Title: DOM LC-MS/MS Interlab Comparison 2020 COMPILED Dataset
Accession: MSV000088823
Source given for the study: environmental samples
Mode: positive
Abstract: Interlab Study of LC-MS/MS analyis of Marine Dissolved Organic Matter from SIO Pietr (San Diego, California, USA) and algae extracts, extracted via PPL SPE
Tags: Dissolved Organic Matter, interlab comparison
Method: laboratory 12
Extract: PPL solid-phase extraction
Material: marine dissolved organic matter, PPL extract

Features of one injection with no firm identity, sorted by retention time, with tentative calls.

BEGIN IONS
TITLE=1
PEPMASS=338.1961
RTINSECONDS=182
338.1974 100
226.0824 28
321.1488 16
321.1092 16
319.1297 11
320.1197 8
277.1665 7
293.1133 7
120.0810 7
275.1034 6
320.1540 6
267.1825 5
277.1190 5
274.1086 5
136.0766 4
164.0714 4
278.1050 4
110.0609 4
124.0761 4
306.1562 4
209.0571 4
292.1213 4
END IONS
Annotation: Best ion formula, uncertain: C18H28NO5+. This ion alone may not settle the call.

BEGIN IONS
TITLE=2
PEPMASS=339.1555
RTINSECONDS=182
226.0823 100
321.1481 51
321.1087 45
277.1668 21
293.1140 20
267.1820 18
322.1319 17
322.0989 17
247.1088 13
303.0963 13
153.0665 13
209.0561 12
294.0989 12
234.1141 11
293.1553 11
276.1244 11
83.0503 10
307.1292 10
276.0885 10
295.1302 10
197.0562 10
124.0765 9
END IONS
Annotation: Precursor loses CH4O to 307.1292, C2H7N to 294.0989, C2H6O to 293.1140. Fragments with one fitting formula: 153.0665 C7H9N2O2+, 124.0765 C7H10NO+. No formula scored well. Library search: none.

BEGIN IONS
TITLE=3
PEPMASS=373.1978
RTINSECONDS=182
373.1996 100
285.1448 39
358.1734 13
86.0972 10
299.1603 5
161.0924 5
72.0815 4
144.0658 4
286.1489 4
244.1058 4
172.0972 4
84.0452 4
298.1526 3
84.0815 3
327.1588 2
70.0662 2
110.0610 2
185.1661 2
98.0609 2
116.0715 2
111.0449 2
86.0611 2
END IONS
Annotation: Best ion formula, uncertain: C17H29N2O7+. This scan alone may not settle the call.

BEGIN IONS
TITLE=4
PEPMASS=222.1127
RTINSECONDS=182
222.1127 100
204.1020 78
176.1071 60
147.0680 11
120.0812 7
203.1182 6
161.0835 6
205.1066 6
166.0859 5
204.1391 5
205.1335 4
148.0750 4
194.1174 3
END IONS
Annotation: Precursor loses H2O to 204.1020, CH2O2 to 176.1071. Fragment formulas: 204.1020 C12H14NO2+, 176.1071 C11H14NO+. C12H16NO3+; most likely C12H15NO3 as [M+H]+. No structure assigned.

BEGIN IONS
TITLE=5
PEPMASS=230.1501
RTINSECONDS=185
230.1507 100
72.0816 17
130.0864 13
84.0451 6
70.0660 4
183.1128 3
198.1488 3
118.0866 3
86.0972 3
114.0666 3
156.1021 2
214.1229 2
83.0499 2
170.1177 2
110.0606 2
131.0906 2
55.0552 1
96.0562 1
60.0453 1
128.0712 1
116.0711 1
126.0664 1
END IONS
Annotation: Fragments with one fitting formula: 170.1177 C9H16NO2+, 156.1021 C8H14NO2+, 130.0864 C6H12NO2+, 118.0866 C5H12NO2+, 114.0666 C4H8N3O+, 86.0972 C5H12N+, 84.0451 C4H6NO+, 83.0499 C5H7O+. Possible markers: 86.0972 (leucine or isoleucine immonium), 84.0451 (glutamate or glutamine fragment). No formula scored well. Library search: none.

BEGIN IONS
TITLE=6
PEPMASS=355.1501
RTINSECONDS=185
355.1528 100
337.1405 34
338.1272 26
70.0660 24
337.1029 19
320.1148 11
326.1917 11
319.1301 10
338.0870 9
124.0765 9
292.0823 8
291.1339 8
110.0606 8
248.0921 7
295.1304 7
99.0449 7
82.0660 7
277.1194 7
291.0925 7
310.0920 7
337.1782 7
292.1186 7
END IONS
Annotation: Precursor loses H2O to 337.1405, H2O + NH3 to 320.1148, 2 H2O to 319.1301, CH2O2 + H2O to 291.1339. Fragment formulas: 337.1405 C16H21N2O6+, 320.1148 C16H18NO6+, 319.1301 C16H19N2O5+, 292.0823 C14H14NO6+, 124.0765 C7H10NO+, 70.0660 C4H8N+. Best ion formula, uncertain: C16H23N2O7+.

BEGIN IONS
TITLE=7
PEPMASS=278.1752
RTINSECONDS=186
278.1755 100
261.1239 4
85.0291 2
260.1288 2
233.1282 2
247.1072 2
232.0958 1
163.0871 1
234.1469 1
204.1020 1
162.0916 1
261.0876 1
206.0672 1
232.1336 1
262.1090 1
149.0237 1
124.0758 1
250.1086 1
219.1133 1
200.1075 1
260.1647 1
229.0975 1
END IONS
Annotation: Precursor loses H2O to 260.1647, C2H6O to 232.1336. Best ion formula, uncertain: C16H24NO3+. This scan alone may not settle the call.

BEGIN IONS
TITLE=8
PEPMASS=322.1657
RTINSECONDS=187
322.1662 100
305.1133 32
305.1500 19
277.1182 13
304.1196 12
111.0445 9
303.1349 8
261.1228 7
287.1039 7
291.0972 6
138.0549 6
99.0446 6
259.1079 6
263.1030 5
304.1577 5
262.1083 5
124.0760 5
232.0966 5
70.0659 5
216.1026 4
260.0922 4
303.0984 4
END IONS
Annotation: Likely metal adduct ion.

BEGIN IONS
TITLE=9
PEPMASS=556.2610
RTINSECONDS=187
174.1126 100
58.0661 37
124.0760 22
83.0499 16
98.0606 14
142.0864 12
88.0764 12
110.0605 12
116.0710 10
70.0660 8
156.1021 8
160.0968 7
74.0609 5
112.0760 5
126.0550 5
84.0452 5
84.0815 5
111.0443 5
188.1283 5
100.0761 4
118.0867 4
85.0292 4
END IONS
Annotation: Fragments with one fitting formula: 156.1021 C8H14NO2+, 142.0864 C7H12NO2+, 124.0760 C7H10NO+, 116.0710 C5H10NO2+, 110.0605 C6H8NO+, 98.0606 C5H8NO+, 88.0764 C4H10NO+, 83.0499 C5H7O+. No formula scored well. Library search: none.

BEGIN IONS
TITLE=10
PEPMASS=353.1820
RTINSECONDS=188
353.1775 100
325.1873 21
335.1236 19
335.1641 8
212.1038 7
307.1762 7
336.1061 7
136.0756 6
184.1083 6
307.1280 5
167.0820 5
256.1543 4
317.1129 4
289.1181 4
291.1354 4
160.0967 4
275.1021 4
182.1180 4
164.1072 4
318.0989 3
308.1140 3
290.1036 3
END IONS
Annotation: Precursor loses CO to 325.1873, CH2O2 to 307.1762. Fragments with one fitting formula: 167.0820 C8H11N2O2+, 164.1072 C10H14NO+. No formula scored well. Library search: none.

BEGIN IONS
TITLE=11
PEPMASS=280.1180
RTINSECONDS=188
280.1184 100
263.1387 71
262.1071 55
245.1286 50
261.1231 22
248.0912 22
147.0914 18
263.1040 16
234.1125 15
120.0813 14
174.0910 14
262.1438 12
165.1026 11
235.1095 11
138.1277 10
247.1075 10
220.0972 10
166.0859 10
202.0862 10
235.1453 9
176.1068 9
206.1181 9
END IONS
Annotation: Precursor loses H2O to 262.1071, CH2O2 to 234.1125, C2H4O2 to 220.0972, C2H2O3 to 206.1181. Best ion formula, uncertain: C14H18NO5+. This scan alone may not settle the call.

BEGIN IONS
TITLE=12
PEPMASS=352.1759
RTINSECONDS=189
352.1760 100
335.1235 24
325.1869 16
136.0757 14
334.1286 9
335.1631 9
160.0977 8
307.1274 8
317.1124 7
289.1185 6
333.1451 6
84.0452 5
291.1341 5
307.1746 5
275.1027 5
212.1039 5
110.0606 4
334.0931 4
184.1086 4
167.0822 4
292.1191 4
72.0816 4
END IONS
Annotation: Fragments with one fitting formula: 167.0822 C8H11N2O2+, 160.0977 C7H14NO3+, 110.0606 C6H8NO+, 84.0452 C4H6NO+, 72.0816 C4H10N+. Possible markers: 84.0452 (glutamate or glutamine fragment). No formula scored well. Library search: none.

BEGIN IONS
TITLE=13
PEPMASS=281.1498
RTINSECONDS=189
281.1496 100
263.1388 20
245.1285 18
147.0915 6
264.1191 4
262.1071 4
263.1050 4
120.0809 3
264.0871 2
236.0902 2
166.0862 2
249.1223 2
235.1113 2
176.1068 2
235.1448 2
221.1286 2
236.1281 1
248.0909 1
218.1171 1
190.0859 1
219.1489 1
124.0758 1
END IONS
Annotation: Precursor loses H2O to 263.1388, 2 H2O to 245.1285. Peaks explained: 245.1285 C14H17N2O2+, 235.1448 C13H19N2O2+, 176.1068 C11H14NO+, 166.0862 C9H12NO2+, 147.0915 C9H11N2+, 120.0809 C8H10N+. Composition C14H21N2O4+; not identified further.

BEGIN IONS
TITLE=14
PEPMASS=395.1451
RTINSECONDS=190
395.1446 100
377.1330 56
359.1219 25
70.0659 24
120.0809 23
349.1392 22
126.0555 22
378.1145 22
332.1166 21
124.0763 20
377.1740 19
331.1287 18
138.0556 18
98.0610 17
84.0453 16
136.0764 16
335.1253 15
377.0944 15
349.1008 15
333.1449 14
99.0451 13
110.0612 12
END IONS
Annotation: Precursor loses C2H4O2 to 335.1253. Best ion formula, uncertain: C18H23N2O8+. This scan alone may not settle the call.

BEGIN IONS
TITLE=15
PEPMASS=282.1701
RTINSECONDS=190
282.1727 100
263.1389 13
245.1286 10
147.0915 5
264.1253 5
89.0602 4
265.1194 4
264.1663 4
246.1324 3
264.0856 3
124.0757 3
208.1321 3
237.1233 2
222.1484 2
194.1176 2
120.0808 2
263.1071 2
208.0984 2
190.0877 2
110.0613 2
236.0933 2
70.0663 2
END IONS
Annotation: Precursor loses C2H4O2 to 222.1484. Fragments with one fitting formula: 124.0757 C7H10NO+, 120.0808 C8H10N+, 89.0602 C4H9O2+. Possible markers: 120.0808 (phenylalanine immonium), 89.0602 (polyethylene glycol unit). No formula scored well. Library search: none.

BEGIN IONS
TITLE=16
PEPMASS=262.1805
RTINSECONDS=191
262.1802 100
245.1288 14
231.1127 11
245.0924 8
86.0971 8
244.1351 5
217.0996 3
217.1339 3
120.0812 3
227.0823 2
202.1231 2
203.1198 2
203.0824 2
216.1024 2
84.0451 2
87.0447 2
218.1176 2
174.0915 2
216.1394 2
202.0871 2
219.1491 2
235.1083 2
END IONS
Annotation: Precursor loses C2H6O to 216.1394. Assigned ions: 120.0812 C8H10N+, 86.0971 C5H12N+. Best ion formula, uncertain: C16H24NO2+.

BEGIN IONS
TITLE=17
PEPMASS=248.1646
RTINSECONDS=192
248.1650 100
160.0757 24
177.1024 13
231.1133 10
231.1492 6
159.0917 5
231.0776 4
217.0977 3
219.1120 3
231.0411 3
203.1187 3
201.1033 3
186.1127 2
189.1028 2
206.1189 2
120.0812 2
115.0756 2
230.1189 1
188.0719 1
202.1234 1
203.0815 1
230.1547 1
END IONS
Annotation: Main product ions: 206.1189 C12H16NO2+, 160.0757 C10H10NO+, 120.0812 C8H10N+, 115.0756 C6H11O2+. Composition C15H22NO2+; not identified further.

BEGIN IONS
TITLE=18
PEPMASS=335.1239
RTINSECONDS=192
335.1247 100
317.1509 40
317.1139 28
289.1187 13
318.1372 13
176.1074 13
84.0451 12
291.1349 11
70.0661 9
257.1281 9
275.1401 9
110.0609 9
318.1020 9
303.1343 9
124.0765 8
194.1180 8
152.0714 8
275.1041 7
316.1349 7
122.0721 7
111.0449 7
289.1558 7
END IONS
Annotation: Precursor loses H2O to 317.1139, CO2 to 291.1349, CH2O2 to 289.1187, C2H4O2 to 275.1041. Main product ions: 317.1139 C16H17N2O5+, 289.1187 C15H17N2O4+, 176.1074 C11H14NO+, 84.0451 C4H6NO+. Best ion formula, uncertain: C16H19N2O6+.

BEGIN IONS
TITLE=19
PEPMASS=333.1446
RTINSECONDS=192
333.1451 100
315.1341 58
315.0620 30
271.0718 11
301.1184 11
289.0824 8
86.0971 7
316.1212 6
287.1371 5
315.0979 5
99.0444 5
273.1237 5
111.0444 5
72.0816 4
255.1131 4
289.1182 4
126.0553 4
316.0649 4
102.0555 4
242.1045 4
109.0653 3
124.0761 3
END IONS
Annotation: Precursor loses H2O to 315.1341, CH4O to 301.1184. Fragments: 315.1341 C17H19N2O4+, 301.1184 C16H17N2O4+, 289.0824 C14H13N2O5+, 271.0718 C14H11N2O4+. Best ion formula, uncertain: C17H21N2O5+.

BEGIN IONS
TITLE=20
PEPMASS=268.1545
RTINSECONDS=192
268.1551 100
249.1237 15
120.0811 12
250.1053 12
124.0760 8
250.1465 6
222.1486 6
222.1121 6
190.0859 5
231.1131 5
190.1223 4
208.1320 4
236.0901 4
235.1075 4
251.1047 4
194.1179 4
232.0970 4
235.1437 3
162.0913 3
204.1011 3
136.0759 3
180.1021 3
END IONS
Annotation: Precursor loses CH2O2 to 222.1486, C2H6O to 222.1121. Fragment formulas: 222.1486 C13H20NO2+, 124.0760 C7H10NO+, 120.0811 C8H10N+. C14H22NO4+; most likely C14H21NO4 as [M+H]+. No structure assigned.

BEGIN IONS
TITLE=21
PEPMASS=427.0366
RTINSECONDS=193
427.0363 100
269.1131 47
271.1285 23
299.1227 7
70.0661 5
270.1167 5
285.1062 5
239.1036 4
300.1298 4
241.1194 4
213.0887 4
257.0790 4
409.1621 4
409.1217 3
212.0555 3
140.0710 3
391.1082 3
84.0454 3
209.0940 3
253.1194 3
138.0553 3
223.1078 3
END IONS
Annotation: Fragments with one fitting formula: 140.0710 C7H10NO2+, 138.0553 C7H8NO2+. No formula scored well. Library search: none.

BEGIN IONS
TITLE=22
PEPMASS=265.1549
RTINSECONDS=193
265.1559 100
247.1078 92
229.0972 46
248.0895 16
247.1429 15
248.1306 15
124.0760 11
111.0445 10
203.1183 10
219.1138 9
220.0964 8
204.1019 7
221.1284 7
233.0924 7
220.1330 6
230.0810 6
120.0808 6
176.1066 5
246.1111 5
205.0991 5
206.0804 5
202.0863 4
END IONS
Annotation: Precursor loses C2H6O to 219.1138. Composition C14H21N2O3+; not identified further. This scan alone may not settle the call.
